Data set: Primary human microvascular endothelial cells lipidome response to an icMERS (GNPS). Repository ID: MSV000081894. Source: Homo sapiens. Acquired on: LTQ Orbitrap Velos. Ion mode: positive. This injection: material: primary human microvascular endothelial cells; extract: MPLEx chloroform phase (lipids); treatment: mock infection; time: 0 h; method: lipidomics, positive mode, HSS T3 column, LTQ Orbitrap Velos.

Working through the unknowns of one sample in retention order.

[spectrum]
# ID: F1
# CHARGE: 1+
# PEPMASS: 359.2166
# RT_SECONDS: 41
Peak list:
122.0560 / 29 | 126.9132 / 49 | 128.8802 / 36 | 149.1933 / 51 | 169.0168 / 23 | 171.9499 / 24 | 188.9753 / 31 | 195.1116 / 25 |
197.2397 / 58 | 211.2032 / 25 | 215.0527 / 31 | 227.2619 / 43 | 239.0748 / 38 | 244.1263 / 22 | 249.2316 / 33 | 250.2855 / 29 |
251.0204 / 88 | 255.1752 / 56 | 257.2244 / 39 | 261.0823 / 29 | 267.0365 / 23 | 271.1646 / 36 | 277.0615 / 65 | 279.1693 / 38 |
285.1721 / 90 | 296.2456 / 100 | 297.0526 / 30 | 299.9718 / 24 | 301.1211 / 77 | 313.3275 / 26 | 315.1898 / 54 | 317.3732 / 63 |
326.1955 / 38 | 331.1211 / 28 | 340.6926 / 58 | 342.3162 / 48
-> Best ion formula, uncertain: C20H32NaO4+. This scan alone may not settle the call. Some main peaks are unassigned, so the spectrum may be mixed.

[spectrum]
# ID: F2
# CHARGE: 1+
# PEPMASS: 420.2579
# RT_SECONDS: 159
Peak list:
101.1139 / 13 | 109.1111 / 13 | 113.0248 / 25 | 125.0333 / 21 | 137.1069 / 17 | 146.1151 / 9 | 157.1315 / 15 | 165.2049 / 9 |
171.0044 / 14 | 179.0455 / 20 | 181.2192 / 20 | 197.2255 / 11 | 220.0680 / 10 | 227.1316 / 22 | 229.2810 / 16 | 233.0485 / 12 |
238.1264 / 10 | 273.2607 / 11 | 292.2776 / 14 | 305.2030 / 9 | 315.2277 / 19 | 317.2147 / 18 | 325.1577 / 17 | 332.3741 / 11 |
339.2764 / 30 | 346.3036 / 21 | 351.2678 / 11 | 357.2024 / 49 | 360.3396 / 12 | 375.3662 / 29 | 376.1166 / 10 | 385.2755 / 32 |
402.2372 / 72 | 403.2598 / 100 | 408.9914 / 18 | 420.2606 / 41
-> Small ions: 137.1069 C8H13N2+, 125.0333 C5H5N2O2+. Formula: undetermined. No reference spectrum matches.

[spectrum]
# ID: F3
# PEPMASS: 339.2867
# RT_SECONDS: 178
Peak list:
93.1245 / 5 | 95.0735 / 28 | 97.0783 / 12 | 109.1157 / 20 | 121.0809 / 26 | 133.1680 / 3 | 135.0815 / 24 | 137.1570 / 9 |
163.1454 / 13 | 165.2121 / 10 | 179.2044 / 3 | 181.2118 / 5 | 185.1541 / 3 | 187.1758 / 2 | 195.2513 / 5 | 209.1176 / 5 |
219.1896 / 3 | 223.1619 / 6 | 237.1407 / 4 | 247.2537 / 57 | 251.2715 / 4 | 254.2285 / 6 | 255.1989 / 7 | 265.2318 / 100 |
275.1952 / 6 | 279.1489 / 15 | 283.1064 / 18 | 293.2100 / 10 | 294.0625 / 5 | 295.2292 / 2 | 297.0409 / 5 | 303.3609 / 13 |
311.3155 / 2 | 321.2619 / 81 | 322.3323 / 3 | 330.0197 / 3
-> Best ion formula, uncertain: C21H39O3+. This scan alone may not settle the call.
